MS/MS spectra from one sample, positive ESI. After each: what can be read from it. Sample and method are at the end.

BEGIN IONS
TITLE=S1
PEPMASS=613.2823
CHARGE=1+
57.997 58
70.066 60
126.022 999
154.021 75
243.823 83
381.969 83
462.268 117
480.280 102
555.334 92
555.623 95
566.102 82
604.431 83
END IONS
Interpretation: [M+NH4]+ of C26H45NO10S2; a weak lead is 3-Sulfocholyltaurine, CC(CCC(=O)NCCS(=O)(=O)O)C1CCC2C3C(O)CC4CC(OS(=O)(=O)O)CCC4(C)C3CC(O)C12C or something close to it. Likely class: Steroids and steroid derivatives. This scan alone may not settle the call. Elutes at 3.1 min.
Ranked candidates for C26H45NO10S2 [M+NH4]+: 3-Sulfocholyltaurine, CC(CCC(=O)NCCS(=O)(=O)O)C1CCC2C3C(O)CC4CC(OS(=O)(=O)O)CCC4(C)C3CC(O)C12C 0.25 | CC(CCC(=O)NCCS(=O)(=O)O)C1CCC2C3C(OS(=O)(=O)O)CC4CC(O)CCC4(C)C3CC(O)C12C 0.12 | CC(CCC(=O)NCCS(=O)(=O)O)C1CCC2C3C(O)CC4CC(O)CCC4(C)C3CC(OS(=O)(=O)O)C12C (in silico) 0.03 | something else 0.60
Fragment ions: 126.022: C2H8NO3S+ | 70.066: C4H8N+

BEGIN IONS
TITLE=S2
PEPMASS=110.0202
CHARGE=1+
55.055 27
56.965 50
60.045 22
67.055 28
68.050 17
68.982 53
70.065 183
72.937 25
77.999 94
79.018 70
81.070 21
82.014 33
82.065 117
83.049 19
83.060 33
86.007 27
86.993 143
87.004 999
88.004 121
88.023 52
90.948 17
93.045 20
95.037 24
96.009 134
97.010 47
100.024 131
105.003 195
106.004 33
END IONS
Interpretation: Likely magnesium adduct ion: MgC2H4N3O+. Elutes at 3.1 min.

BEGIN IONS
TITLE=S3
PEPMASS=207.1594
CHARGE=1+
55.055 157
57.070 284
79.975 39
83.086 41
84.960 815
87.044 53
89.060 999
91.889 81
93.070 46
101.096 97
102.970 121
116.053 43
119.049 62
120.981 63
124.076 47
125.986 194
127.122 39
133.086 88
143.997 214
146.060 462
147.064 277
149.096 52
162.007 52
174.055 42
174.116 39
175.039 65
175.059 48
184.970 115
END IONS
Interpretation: Likely Triethylene glycol monobutyl ether, CCCCOCCOCCOCCO (C10H22O4, [M+H]+). Some main peaks are unassigned, so the spectrum may be mixed. Elutes at 3.0 min.

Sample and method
Organism or sample type: Mus musculus
Instrument: Q Exactive
Material: feces
Treatment: mono-colonized with Neisseria mucosa
Data set: Mono-Colonized GF Reporter Mice
